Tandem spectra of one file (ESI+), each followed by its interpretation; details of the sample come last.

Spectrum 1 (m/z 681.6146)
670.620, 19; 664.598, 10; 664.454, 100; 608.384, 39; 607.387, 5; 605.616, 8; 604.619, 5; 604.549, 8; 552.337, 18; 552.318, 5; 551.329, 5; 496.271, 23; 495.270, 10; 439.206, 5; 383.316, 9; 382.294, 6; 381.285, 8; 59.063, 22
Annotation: Ion formula C41H81N2O5+; adduct and structure open. Another ion of the same compound would help confirm this. Retention time: 8.5 min.

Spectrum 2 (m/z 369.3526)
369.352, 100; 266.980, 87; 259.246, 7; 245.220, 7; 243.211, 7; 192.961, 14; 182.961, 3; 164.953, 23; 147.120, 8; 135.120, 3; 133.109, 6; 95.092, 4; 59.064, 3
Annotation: Ion formula probably C27H45+. This scan alone may not settle the call. Retention time: 8.6 min.

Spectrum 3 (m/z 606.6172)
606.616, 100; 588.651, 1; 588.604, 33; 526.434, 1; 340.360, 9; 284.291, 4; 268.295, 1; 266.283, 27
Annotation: Ion formula C40H80NO2+; adduct and structure open. Retention time: 8.6 min.

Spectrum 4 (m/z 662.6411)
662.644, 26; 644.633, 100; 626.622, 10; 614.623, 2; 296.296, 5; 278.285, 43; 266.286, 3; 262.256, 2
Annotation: Tentatively the lipid Cer 43:2;O2 (C43H83NO3, [M+H]+). Estimated probability 0.59. Retention time: 8.7 min.
Peak formulas, by exact mass: 662.644 = C43H84NO3+ (precursor); 644.633 = C43H82NO2+ loss of H2O; 626.622 = C43H80NO+ loss of 2 H2O; 296.296 = C19H38NO+; 278.285 = C19H36N+

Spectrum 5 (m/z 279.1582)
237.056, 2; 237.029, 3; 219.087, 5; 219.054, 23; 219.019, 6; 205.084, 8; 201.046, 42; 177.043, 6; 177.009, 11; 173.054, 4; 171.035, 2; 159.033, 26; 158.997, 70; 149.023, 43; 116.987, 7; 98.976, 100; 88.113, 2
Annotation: Reads as calcium adduct ion (CaC10H27N2O4+). Estimated probability 0.73. Retention time: 8.7 min.

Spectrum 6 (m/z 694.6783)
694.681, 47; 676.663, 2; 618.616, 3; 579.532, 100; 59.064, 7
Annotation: Likely inorganic or metal-containing ion. Estimated probability 0.80. Retention time: 8.7 min.

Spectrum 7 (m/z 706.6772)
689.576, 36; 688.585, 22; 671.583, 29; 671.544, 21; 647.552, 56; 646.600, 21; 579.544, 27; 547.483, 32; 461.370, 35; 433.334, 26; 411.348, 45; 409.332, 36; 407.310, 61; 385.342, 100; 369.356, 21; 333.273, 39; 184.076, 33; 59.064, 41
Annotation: No confident match or formula. Retention time: 8.7 min.

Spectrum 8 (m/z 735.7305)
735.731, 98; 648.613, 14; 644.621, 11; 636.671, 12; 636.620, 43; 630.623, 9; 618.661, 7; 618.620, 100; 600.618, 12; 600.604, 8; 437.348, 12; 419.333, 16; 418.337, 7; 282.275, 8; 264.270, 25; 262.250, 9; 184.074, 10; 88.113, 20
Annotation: Tentative formulas, best first: C47H95N2O3+ 0.17. Small ions: 88.113 C5H14N+. Retention time: 8.7 min.

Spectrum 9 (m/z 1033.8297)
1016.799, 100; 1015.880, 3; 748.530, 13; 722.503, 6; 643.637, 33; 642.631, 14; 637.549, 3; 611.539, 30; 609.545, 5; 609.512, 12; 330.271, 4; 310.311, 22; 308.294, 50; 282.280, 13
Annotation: Ion formula probably C61H114N2O8P+. Estimated probability 0.65. Retention time: 8.8 min.
Peak formulas, by exact mass: 1016.799 = C61H111NO8P+ loss of NH3; 748.530 = C43H75NO7P+; 310.311 = C20H40NO+; 308.294 = C20H38NO+; 282.280 = C18H36NO+
Candidates for C61H110NO8P [M+NH4]+, with the chance of each: CCC=CCC=CCC=CCC=CCC=CCCCCCCCCCCCCCCCCCCCCCC(=O)OCC(O)COP(=O)(O)OCCNC(=O)CCCCCCCCCC=CCCCCCC, p=0.14; CCCCC=CCCCCCCCCCCCCOCC(COP(=O)(O)OCCNC(=O)CCCCCCCCCC=CCCCCCC)OC(=O)CCCC=CCC=CCC=CCC=CCCCCC, p=0.12; something else, p=0.74

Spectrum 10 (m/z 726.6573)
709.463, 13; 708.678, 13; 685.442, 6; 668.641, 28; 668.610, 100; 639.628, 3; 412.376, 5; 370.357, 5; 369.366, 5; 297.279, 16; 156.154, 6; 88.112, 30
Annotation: Ion formula probably C44H88NO6+. This scan alone may not settle the call. Retention time: 8.8 min.

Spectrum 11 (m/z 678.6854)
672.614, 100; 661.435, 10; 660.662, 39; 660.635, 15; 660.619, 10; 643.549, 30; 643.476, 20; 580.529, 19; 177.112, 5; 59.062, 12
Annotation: Likely inorganic or metal-containing ion. Estimated probability 0.80. Retention time: 8.9 min.

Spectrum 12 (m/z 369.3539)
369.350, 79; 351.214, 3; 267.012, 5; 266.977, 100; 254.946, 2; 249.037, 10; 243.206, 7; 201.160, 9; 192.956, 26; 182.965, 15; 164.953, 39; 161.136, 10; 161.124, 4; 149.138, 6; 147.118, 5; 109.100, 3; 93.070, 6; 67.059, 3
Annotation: Ion formula probably C27H45+. This scan alone may not settle the call. Retention time: 8.9 min.

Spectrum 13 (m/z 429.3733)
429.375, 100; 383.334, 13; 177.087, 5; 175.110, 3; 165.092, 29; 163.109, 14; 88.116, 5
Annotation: Ion formula C29H49O2+; adduct and structure open. This scan alone may not settle the call. Retention time: 8.9 min.

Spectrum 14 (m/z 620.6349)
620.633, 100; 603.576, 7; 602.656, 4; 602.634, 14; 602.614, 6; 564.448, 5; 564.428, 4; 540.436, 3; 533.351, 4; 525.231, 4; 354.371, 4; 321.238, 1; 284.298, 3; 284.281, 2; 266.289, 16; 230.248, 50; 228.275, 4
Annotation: Ion C41H82NO2+, likely [M+H-H2O]+ of C41H83NO3; structure open. This scan alone may not settle the call. Estimated probability 0.73. Retention time: 8.9 min.
Peak formulas, by exact mass: 620.633 = C41H82NO2+ (precursor); 354.371 = C23H48NO+; 230.248 = C14H32NO+

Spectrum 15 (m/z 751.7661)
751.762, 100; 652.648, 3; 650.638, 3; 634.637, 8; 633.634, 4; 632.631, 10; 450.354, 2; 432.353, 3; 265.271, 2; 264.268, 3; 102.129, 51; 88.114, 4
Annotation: Tentative formulas, best first: C48H99N2O3+ 0.18. Small ions: 102.129 C6H16N+. Retention time: 9.0 min.

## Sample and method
Organism or sample type: Homo sapiens
Study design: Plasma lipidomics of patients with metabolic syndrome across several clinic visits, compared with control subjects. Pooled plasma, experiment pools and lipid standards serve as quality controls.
Run details: time: visit 4; material: plasma; clinical group: metabolic syndrome
Data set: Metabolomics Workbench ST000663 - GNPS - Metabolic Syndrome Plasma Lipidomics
Keywords: Metabolomics Workbench, ST000663, MS analysis
